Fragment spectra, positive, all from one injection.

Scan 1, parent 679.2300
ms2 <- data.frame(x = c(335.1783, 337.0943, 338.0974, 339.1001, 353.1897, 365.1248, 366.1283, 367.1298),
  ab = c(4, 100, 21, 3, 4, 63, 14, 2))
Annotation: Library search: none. Formula candidates: C43H35O8+ (90% of fragment height); C26H39N4O17+ (93% of fragment height). RT 6.6 min.

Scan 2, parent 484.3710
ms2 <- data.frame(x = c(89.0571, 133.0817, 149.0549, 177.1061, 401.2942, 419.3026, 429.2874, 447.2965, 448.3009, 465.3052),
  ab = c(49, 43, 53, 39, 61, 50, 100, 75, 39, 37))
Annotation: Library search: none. Formula: undetermined. RT 6.4 min.

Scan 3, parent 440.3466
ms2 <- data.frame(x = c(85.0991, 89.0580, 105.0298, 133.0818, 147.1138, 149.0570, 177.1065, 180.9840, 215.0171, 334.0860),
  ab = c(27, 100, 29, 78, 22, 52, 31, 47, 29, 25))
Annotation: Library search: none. Formula: undetermined. By mass alone: 89.0580 C4H9O2+. Commonly read as 89.0580 (polyethylene glycol unit), though other structures fit. RT 6.4 min.

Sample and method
Organism or sample type: Homo sapiens
Acquired on: maXis
Preparation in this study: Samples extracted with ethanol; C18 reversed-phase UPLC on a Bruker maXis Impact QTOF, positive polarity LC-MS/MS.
Material: oral cavity swab
Method: C18 RP-UPLC maXis Impact positive mode
Clinical group: healthy late preterm infant
Tags: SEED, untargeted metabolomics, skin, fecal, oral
